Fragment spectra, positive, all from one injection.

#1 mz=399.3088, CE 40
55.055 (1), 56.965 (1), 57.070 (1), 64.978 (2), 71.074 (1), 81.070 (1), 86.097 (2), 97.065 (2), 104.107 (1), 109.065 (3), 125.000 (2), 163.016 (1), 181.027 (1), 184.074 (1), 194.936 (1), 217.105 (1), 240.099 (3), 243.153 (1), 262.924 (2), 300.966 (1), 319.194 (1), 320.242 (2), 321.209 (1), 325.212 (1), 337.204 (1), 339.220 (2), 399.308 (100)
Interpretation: By mass alone: 109.065 C7H9O+, 97.065 C6H9O+, 86.097 C5H12N+. Eluted at 564 s.

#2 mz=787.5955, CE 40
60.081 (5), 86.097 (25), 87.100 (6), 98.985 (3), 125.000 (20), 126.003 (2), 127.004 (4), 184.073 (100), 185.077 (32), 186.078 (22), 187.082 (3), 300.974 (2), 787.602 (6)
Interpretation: By mass alone: 86.097 C5H12N+, 60.081 C3H10N+. Eluted at 564 s.

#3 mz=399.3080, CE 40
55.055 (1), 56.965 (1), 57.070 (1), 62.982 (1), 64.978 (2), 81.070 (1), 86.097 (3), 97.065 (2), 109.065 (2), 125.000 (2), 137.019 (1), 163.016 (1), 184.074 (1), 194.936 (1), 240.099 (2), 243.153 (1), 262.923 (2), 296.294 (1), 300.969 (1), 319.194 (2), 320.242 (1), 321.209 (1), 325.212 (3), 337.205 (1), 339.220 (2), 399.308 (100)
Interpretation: By mass alone: 109.065 C7H9O+, 97.065 C6H9O+, 86.097 C5H12N+. Eluted at 565 s.

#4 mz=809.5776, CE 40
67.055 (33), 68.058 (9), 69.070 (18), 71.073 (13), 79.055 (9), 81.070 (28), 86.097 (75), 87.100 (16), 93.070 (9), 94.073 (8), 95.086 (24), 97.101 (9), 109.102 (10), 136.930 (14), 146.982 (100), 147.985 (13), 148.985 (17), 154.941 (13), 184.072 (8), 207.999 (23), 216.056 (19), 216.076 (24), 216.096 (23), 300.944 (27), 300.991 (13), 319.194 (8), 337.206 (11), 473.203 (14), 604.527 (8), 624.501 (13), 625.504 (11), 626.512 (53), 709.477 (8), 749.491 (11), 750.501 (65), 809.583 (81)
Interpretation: By mass alone: 86.097 C5H12N+, 81.070 C6H9+, 67.055 C5H7+. Eluted at 566 s.

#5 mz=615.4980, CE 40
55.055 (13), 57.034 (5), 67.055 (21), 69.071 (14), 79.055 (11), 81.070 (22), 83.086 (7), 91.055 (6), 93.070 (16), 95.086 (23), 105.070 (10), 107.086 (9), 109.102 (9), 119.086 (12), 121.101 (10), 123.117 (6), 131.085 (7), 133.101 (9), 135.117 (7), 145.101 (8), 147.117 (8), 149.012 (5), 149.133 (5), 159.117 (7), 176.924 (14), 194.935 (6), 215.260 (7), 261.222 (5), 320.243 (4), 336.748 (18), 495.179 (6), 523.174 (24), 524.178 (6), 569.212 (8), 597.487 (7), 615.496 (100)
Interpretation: By mass alone: 95.086 C7H11+, 81.070 C6H9+, 67.055 C5H7+. Eluted at 566 s.

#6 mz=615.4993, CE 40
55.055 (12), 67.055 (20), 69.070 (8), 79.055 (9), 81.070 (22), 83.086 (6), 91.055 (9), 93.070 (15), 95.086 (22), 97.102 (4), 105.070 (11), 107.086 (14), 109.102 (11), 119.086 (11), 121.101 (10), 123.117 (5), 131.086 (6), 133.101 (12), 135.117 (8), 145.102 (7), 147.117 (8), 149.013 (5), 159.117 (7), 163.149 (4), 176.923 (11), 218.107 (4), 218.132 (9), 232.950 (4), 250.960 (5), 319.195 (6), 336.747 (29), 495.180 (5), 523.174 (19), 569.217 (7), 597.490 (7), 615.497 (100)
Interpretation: Precursor loses H2O to 597.490. Composition C39H67O5+; not identified further. Likely class: Glycerolipids. A better scan would help confirm this. (p = 0.97). Eluted at 566 s.

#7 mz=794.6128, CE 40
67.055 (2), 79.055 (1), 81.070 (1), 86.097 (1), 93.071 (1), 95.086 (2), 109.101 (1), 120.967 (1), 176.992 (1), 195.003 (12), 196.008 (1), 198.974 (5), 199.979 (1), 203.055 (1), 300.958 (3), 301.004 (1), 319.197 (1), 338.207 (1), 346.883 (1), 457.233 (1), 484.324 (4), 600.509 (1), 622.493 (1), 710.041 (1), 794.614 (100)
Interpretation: By mass alone: 95.086 C7H11+, 81.070 C6H9+, 67.055 C5H7+. Eluted at 567 s.

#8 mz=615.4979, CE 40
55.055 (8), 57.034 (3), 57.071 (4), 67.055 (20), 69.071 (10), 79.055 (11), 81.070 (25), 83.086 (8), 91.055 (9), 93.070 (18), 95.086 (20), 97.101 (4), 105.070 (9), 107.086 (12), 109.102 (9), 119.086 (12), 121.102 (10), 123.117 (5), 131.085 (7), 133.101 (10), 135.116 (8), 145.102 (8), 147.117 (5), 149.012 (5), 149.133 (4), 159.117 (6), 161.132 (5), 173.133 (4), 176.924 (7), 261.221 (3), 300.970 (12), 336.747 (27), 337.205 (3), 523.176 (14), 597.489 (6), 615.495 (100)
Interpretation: By mass alone: 95.086 C7H11+, 81.070 C6H9+, 67.055 C5H7+. The spectrum may be mixed. Eluted at 567 s.

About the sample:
Organism: Triticum aestivum
MS platform: Thermo Q Exactive HF-X Orbitrap
Method: positive polarity, C18
Extract: 80% methanol
Material: grain
Strain: Zhoumai 22
Sample: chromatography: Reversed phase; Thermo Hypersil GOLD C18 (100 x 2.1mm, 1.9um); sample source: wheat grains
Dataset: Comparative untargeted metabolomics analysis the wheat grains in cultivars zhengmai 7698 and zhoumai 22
